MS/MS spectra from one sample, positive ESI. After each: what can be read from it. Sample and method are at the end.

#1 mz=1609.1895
184.074	100	C5H15NO4P+
673.518	23
146.982	12
185.077	10
674.526	8
797.517	8
798.520	6
1342.819	5
1166.697	5
856.602	5
Best ion formula, uncertain: C90H168N3O16P2+. Observed at 10.4 min. Energy setting: 27.5.

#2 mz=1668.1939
184.074	100	C5H15NO4P+
185.077	5
125.000	3
834.601	2
835.605	2
198.089	2
Probably PC 40:6, C48H84NO8P, as [2M+H]+. This ion alone may not settle the call. (p = 0.85). Observed at 10.4 min. Energy setting: 27.5.

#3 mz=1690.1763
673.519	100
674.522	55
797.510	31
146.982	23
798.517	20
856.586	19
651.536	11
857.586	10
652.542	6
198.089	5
Best ion formula, uncertain: C96H168N2NaO16P2+. This ion alone may not settle the call. Some main peaks are unassigned, so the spectrum may be mixed. Observed at 10.4 min. Energy setting: 27.5.

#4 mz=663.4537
495.268	100	C30H40O4P+
551.331	46	C34H48O4P+
439.205	29	C26H32O4P+
91.952	21
607.391	10	C38H56O4P+
55.029	4
115.013	3
[M+H]+ of C42H63O4P; probably Tris(2,4-di-tert-butylphenyl)phosphate, CC(C)(C)c1ccc(OP(=O)(Oc2ccc(C(C)(C)C)cc2C(C)(C)C)Oc2ccc(C(C)(C)C)cc2C(C)(C)C)c(C(C)(C)C)c1 or a near isomer. Likely class: Organic phosphoric acids and derivatives. (p = 0.74). Observed at 10.4 min. Energy setting: 27.5.
Possible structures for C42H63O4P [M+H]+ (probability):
  39% Tris(2,4-di-tert-butylphenyl)phosphate, CC(C)(C)c1ccc(OP(=O)(Oc2ccc(C(C)(C)C)cc2C(C)(C)C)Oc2ccc(C(C)(C)C)cc2C(C)(C)C)c(C(C)(C)C)c1
  4% tris(3,5-ditert-butylphenyl) phosphate, CC(C)(C)c1cc(OP(=O)(Oc2cc(C(C)(C)C)cc(C(C)(C)C)c2)Oc2cc(C(C)(C)C)cc(C(C)(C)C)c2)cc(C(C)(C)C)c1
  57% none of these

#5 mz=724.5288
91.951	100
361.275	80	C23H37O3+
364.262	65	C18H39NO4P+
133.101	28	C10H13+
266.287	24	C18H36N+
119.086	23	C9H11+
81.070	23	C6H9+
121.101	22	C9H13+
95.086	22	C7H11+
93.070	21	C7H9+
Ion formula C41H75NO7P+; adduct and structure open. Likely class: Glycerophospholipids. (p = 0.99). Observed at 10.4 min. Energy setting: 27.5.

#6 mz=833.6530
184.074	100
86.097	7	C5H12N+
146.982	7	C2H5NaO4P+
650.521	6
91.953	2
104.107	1
774.505	1
125.000	1
Best ion formula, uncertain: C47H91N2NaO6P+. (p = 0.67). Observed at 10.5 min. Energy setting: 27.5.

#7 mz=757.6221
146.982	100
184.074	88	C5H15NO4P+
574.490	29
86.097	27	C5H12N+
552.508	22
698.485	9
147.986	6
91.951	5
95.086	4	C7H11+
87.100	3
Ion formula C43H86N2O6P+; adduct and structure open. Likely class: Sphingolipids. (p = 0.99) The spectrum may be mixed. Observed at 10.5 min. Energy setting: 27.5.

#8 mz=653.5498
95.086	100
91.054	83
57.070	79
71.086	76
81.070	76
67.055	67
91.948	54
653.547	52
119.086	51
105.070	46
Ranked ion formulas (unconfirmed): C43H73O4+ (score 0.53, explains 90%). The first would be C43H72O4 as [M+H]+. If C43H73O4+: main product ions: 119.086 C9H11+, 105.070 C8H9+, 95.086 C7H11+, 91.054 C7H7+, 81.070 C6H9+, 71.086 C5H11+, 67.055 C5H7+, 57.070 C4H9+. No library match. Observed at 10.5 min. Energy setting: 27.5.

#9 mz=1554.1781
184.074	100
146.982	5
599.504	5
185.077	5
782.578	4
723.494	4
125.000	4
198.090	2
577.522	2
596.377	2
Best ion formula, uncertain: C83H165N4O17P2+. What was isolated is the M+2 isotope of that ion. (p = 0.66). Observed at 10.5 min. Energy setting: 27.5.

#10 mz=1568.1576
184.074	100	C5H15NO4P+
146.982	28
599.503	24
782.572	17
723.492	12
625.521	11
577.523	8
808.587	7
600.508	7
649.519	5
A weak lead: PC 36:3, C44H82NO8P, [2M+H]+. This ion alone may not settle the call. (p = 0.66). Observed at 10.6 min. Energy setting: 27.5.

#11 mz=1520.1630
184.074	100	C5H15NO4P+
760.587	4
125.000	3
198.090	2
Probably PC 34:1, C42H82NO8P, as [2M+H]+. This ion alone may not settle the call. (p = 0.87). Observed at 10.7 min. Energy setting: 27.5.

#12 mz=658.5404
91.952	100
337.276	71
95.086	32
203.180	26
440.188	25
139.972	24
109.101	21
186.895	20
Best ion formula, uncertain: C41H72NO5+. Some main peaks are unassigned, so the spectrum may be mixed. Observed at 10.7 min. Energy setting: 27.5.

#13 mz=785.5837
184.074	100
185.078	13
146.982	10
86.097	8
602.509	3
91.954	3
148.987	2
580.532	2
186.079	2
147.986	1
A weak lead: PC 36:3, C44H82NO8P, [M+H]+. What was isolated is the M+1 isotope of that ion. (p = 0.60). Observed at 10.7 min. Energy setting: 27.5.

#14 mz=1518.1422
184.074	100
146.982	11	C2H5NaO4P+
198.091	5
599.506	3
507.250	3
757.545	3
600.504	3
125.001	2
697.476	2
1140.326	2
Probably PC 33:0, C41H82NO8P, as [2M+Na]+. This ion alone may not settle the call. (p = 0.71). Observed at 10.7 min. Energy setting: 27.5.

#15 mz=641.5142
287.238	100	C20H31O+
269.227	86	C20H29+
95.086	85	C7H11+
81.070	74	C6H9+
203.180	68	C15H23+
337.275	64	C21H37O3+
355.322	61	C22H43O3+
91.950	51
57.070	50	C4H9+
641.514	48	C41H69O5+ (precursor)
Best ion formula, uncertain: C41H69O5+. Observed at 10.7 min. Energy setting: 27.5.

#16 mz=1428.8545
204.087	100	C8H14NO5+
264.269	81	C18H34N+
186.077	66	C8H12NO4+
126.055	37	C6H8NO2+
138.056	21	C7H8NO2+
144.066	21	C6H10NO3+
290.086	15	C11H16NO8+
507.247	12
507.335	11
507.180	11
Tentatively CCCCCCCCCCCCCC=CC(O)C(COC1OC(CO)C(OC2OC(CO)C(OC3OC(CO)C(O)C(O)C3NC(C)=O)C(OC3(C(=O)O)CC(O)C(NC(=O)CO)C(C(O)C(O)CO)O3)C2O)C(O)C1O)NC(=O)CCCCCCCCCCCCCCCCCCC or a related isomer (C69H125N3O27, [M+H]+). Likely class: Sphingolipids. (p = 0.52). Observed at 10.7 min. Energy setting: 27.5.
Possible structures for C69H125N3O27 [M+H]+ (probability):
  41% CCCCCCCCCCCCCC=CC(O)C(COC1OC(CO)C(OC2OC(CO)C(OC3OC(CO)C(O)C(O)C3NC(C)=O)C(OC3(C(=O)O)CC(O)C(NC(=O)CO)C(C(O)C(O)CO)O3)C2O)C(O)C1O)NC(=O)CCCCCCCCCCCCCCCCCCC
  59% none of these

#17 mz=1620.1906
184.074	100	C5H15NO4P+
810.603	4
125.000	3
198.090	3
146.982	2
649.520	2
650.522	1
Lipid PC 38:4 (C46H84NO8P, [2M+H]+); chains and positions are not fixed. This ion alone may not settle the call. (p = 0.91). Observed at 10.7 min. Energy setting: 27.5.

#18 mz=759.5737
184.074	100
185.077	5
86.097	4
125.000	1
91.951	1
Lipid PC 34:2 (C42H80NO8P, [M+H]+); chains and positions are not fixed. What was isolated is the M+1 isotope of that ion. (p = 0.92). Observed at 10.7 min. Energy setting: 27.5.

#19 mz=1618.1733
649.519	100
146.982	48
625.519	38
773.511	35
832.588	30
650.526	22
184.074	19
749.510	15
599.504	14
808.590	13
Best ion formula, uncertain: C90H168N2NaO16P2+. This ion alone may not settle the call. Some main peaks are unassigned, so the spectrum may be mixed. Observed at 10.7 min. Energy setting: 27.5.

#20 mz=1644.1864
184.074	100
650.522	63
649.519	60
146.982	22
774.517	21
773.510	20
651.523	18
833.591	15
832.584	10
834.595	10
Ion formula C94H169N2O16P2+; adduct and structure open. This ion alone may not settle the call. Some main peaks are unassigned, so the spectrum may be mixed. Observed at 10.7 min. Energy setting: 27.5.

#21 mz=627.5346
341.305	100	C21H41O3+
95.086	73	C7H11+
91.949	62
57.070	59	C4H9+
91.055	55	C7H7+
71.086	52	C5H11+
81.070	45	C6H9+
119.086	43	C9H11+
85.101	42	C6H13+
109.102	40	C8H13+
C41H71O4+; most likely C41H72O5 as [M+H-H2O]+. No structure assigned. (p = 0.77). Observed at 10.7 min. Energy setting: 27.5.

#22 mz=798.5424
184.074	100
86.097	5	C5H12N+
162.957	2
185.078	1
60.081	1
125.000	1
Probably PC 34:1, C42H82NO8P, as [M+K]+. This ion alone may not settle the call. (p = 0.86) The spectrum may be mixed. Observed at 10.7 min. Energy setting: 27.5.

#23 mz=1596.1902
184.074	100	C5H15NO4P+
125.000	3
810.601	2
786.604	2
198.089	2
Best ion formula, uncertain: C90H169N2O16P2+. Observed at 10.8 min. Energy setting: 27.5.

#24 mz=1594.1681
184.074	100
649.523	8
146.982	8	C2H5NaO4P+
650.526	7
774.517	4
783.581	4
600.506	4
723.504	4
185.078	3
1517.501	3
Probably PC 36:2, C44H84NO8P, as [2M+Na]+. This ion alone may not settle the call. (p = 0.83). Observed at 10.8 min. Energy setting: 27.5.

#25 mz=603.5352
95.086	100	C7H11+
81.070	91	C6H9+
67.055	60	C5H7+
109.102	59	C8H13+
71.086	59	C5H11+
603.536	58	C39H71O4+ (precursor)
57.070	55	C4H9+
85.101	47	C6H13+
97.102	34	C7H13+
83.086	31	C6H11+
Best ion formula, uncertain: C39H71O4+. Observed at 10.8 min. Energy setting: 27.5.

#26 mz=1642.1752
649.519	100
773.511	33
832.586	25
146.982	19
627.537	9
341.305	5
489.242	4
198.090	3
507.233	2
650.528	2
Best ion formula, uncertain: C92H168N2NaO16P2+. This ion alone may not settle the call. Some main peaks are unassigned, so the spectrum may be mixed. Observed at 10.8 min. Energy setting: 27.5.

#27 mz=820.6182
184.074	100	C5H15NO4P+
86.097	4
125.000	1
104.107	1
C48H87NO7P+; most likely C48H86NO7P as [M+H]+. No structure assigned. Likely class: Glycerophospholipids. A better scan would help confirm this. (p = 0.78). Observed at 10.9 min. Energy setting: 27.5.

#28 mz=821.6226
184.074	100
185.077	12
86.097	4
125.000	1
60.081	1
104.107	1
Probably PC O-40:6, C48H86NO7P, as [M+H]+. What was isolated is the M+1 isotope of that ion. (p = 0.78). Observed at 10.9 min. Energy setting: 27.5.

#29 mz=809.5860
184.074	100	C5H15NO4P+
91.950	11
86.097	7	C5H12N+
329.926	3
282.104	3
215.962	3
300.257	3
92.988	3
Best ion formula, uncertain: C45H82N2O8P+. This ion alone may not settle the call. (p = 0.76) The spectrum may be mixed. Observed at 10.9 min. Energy setting: 27.5.

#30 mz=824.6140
184.074	100	C5H15NO4P+
91.953	22
198.089	14	C6H17NO4P+
86.097	5	C5H12N+
185.077	5
107.102	3
356.864	2
144.018	2
199.994	2
59.001	2
Best ion formula, uncertain: C47H87NO8P+. Likely class: Glycerophospholipids. (p = 0.89). Observed at 10.9 min. Energy setting: 27.5.

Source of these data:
Sample origin: Mus musculus
Instrument: Thermo Q Exactive Orbitrap
Study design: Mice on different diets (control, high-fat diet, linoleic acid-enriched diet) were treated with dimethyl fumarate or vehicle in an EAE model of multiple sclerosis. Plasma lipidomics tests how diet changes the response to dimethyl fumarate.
Medium: high-fat diet
Material: blood plasma
Treatment: vehicle
Sample: sample source: Plasma; chromatography: Reversed phase; Thermo Acclaim C30 (150 x 2.1mm,3um)
Title: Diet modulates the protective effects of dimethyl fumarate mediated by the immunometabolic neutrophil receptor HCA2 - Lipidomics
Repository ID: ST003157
